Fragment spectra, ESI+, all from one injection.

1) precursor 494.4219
peaks = [(71.086, 5297, "C5H11+"), (81.070, 9999, "C6H9+"), (89.060, 5232), (95.085, 5052, "C7H11+"), (107.085, 4859, "C8H11+"), (109.101, 6605, "C8H13+"), (121.101, 4074, "C9H13+"), (147.117, 3682, "C11H15+"), (149.132, 4699, "C11H17+"), (453.335, 6690)]
Assignment: Tentative composition C30H56NO4+. Estimated probability 0.64. It comes off at 5.4 min.
Chance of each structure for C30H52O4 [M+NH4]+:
- CC(C)=CCCC(C)=CCCC(C)=CCCC(O)C1(C)CCC(C2(C)CCC(C(C)(C)O)O2)O1: 0.07
- CC(C)=CCCC(C)=CCCC(C)(O)C1CCC(C2(C)CCC(C(C)(O)CCC=C(C)C)O2)O1: 0.07
- something else: 0.86

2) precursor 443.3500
peaks = [(57.070, 2447, "C4H9+"), (81.070, 2145, "C6H9+"), (83.085, 1611, "C6H11+"), (95.085, 1658, "C7H11+"), (109.101, 1549, "C8H13+"), (339.268, 1452, "C24H35O+"), (340.275, 2258, "C24H36O+•"), (383.331, 2276, "C27H43O+"), (425.342, 9999, "C29H45O2+"), (426.345, 3342)]
Assignment: C29H47O3+; most likely C29H46O3 as [M+H]+. No structure assigned. Estimated probability 0.80. It comes off at 5.4 min.
Chance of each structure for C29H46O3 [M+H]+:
- 7-Oxocholesteryl acetate, CC(=O)OC1CCC2(C)C(=CC(=O)C3C2CCC2(C)C(C(C)CCCC(C)C)CCC32)C1: 0.24
- CC(=O)C1(O)CCC2(C)C(=CC(=O)C3C2CCC2(C)C(C(C)CCCC(C)C)CCC32)C1: 0.04
- something else: 0.72

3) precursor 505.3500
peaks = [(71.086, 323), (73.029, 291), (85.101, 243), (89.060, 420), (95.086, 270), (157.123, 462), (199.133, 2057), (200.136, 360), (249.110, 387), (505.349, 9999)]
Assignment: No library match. No confident formula. Fragments with one fitting formula: 95.086 C7H11+, 89.060 C4H9O2+, 85.101 C6H13+, 73.029 C3H5O2+, 71.086 C5H11+. It comes off at 5.4 min.

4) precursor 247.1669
peaks = [(87.044, 3161), (101.060, 1595), (107.967, 400), (124.087, 9999, "C6H10N3+"), (125.091, 537), (148.087, 366), (172.097, 1198), (186.113, 984)]
Assignment: Tentative composition C12H19N6+. Another ion of the same compound would help confirm this. Estimated probability 0.53. It comes off at 5.4 min.

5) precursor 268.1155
peaks = [(73.029, 821, "C3H5O2+"), (87.044, 4965, "C4H7O2+"), (90.977, 1904), (98.984, 1896), (101.060, 6757, "C5H9O2+"), (172.097, 8085, "C8H14NO3+"), (173.100, 745), (186.113, 9999, "C9H16NO3+"), (187.116, 1095), (268.116, 2871, "precursor")]
Assignment: C11H19NNaO5+; most likely C11H19NO5 as [M+Na]+. No structure assigned. Likely class: Carboxylic acids and derivatives. Another ion of the same compound would help confirm this. Estimated probability 0.81. It comes off at 5.4 min.

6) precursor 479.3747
peaks = [(57.070, 2639, "C4H9+"), (71.086, 2907, "C5H11+"), (73.065, 546, "C4H9O+"), (85.101, 2087, "C6H13+"), (89.060, 9999), (97.101, 650, "C7H13+"), (133.086, 5146), (177.113, 1160), (239.149, 1692), (463.400, 1610)]
Assignment: Tentative composition C27H52NaO5+. Estimated probability 0.78. It comes off at 5.4 min.

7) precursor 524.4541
peaks = [(57.070, 2617, "C4H9+"), (71.086, 3261, "C5H11+"), (73.065, 552, "C4H9O+"), (81.070, 505, "C6H9+"), (85.101, 2204, "C6H13+"), (89.060, 9999), (133.086, 4748), (177.113, 1554), (283.175, 927, "C12H27O7+"), (447.346, 503)]
Assignment: [M+NH4]+ of C28H58O7; a weak lead is CCCCCCCCCCCCCCCCOCCOCCOCCOCCOCCOCCO or something close to it. Likely class: Organooxygen compounds. Estimated probability 0.64. It comes off at 5.4 min.
Chance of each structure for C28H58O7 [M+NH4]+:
- CCCCCCCCCCCCCCCCOCCOCCOCCOCCOCCOCCO: 0.64
- something else: 0.36

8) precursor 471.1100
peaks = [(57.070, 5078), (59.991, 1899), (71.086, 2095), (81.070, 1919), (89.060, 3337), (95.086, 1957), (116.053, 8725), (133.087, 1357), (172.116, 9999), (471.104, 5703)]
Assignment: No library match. Formula candidates: C16H27N2O10S2+ (score 0.12, explains 100%). Fragments with one fitting formula: 133.087 C6H13O3+, 95.086 C7H11+, 89.060 C4H9O2+, 81.070 C6H9+, 71.086 C5H11+, 57.070 C4H9+. It comes off at 5.4 min.

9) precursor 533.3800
peaks = [(57.070, 1305, "C4H9+"), (71.086, 482, "C5H11+"), (81.070, 372, "C6H9+"), (89.060, 2269), (95.086, 408, "C7H11+"), (97.065, 424, "C6H9O+"), (133.086, 1421), (249.110, 2328, "C12H18NaO4+"), (250.113, 405), (533.381, 9999, "precursor")]
Assignment: C30H54NaO6+; most likely C30H54O6 as [M+Na]+. No structure assigned. A better scan would help confirm this. Estimated probability 0.84. It comes off at 5.4 min.

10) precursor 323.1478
peaks = [(87.044, 1249, "C4H7O2+"), (95.086, 418, "C7H11+"), (97.101, 310, "C7H13+"), (109.101, 283, "C8H13+"), (115.076, 318, "C6H11O2+"), (251.126, 781, "C12H20NaO4+"), (255.058, 291), (287.237, 366), (305.248, 355), (323.146, 9999, "precursor")]
Assignment: Tentative composition C15H24NaO6+. A better scan would help confirm this. Estimated probability 0.75. It comes off at 5.4 min.

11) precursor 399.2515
peaks = [(55.055, 2860, "C4H7+"), (57.070, 9999, "C4H9+"), (73.029, 2743, "C3H5O2+"), (83.086, 4389, "C6H11+"), (95.086, 1329, "C7H11+"), (101.096, 3768, "C6H13O+"), (109.101, 1379, "C8H13+"), (199.073, 9550, "C6H16O5P+"), (299.163, 3218, "C12H28O6P+"), (337.312, 2950)]
Assignment: [M+H]+ of C18H39O7P, probably Tri(butoxyethyl)phosphate, CCCCOCCOP(=O)(OCCOCCCC)OCCOCCCC. Estimated probability 0.85. It comes off at 5.5 min.
Chance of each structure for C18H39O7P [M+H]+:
- Tri(butoxyethyl)phosphate, CCCCOCCOP(=O)(OCCOCCCC)OCCOCCCC: 0.85
- something else: 0.15

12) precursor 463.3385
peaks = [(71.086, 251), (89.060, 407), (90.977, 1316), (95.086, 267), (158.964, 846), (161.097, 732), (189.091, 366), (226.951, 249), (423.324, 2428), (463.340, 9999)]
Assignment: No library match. No confident formula. Fragments with one fitting formula: 95.086 C7H11+, 89.060 C4H9O2+, 71.086 C5H11+. It comes off at 5.5 min.

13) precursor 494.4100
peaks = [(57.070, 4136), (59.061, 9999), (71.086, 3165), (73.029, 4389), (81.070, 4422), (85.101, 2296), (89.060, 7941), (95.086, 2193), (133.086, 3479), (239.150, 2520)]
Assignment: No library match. No confident formula. Fragments with one fitting formula: 95.086 C7H11+, 89.060 C4H9O2+, 85.101 C6H13+, 81.070 C6H9+, 73.029 C3H5O2+, 71.086 C5H11+, 59.061 C2H7N2+, 57.070 C4H9+. It comes off at 5.5 min.

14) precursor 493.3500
peaks = [(57.070, 2127, "C4H9+"), (71.086, 2822, "C5H11+"), (73.029, 575, "C3H5O2+"), (81.070, 934, "C6H9+"), (85.101, 1006, "C6H13+"), (89.060, 4621), (95.085, 754, "C7H11+"), (133.086, 1850), (363.169, 654), (493.348, 9999, "precursor")]
Assignment: Tentative composition C27H50NaO6+. It comes off at 5.5 min.

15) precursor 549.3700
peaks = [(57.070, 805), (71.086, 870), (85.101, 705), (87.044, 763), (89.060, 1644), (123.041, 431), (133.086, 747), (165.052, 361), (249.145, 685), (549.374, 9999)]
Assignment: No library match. No confident formula. Fragments with one fitting formula: 89.060 C4H9O2+, 87.044 C4H7O2+, 85.101 C6H13+, 71.086 C5H11+, 57.070 C4H9+. It comes off at 5.5 min.

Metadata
Source: Homo sapiens
Acquired on: Q Exactive
Method: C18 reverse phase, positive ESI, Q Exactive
Material: arm skin swab
Time: day 0
Extract: ethanol-water (9:1)
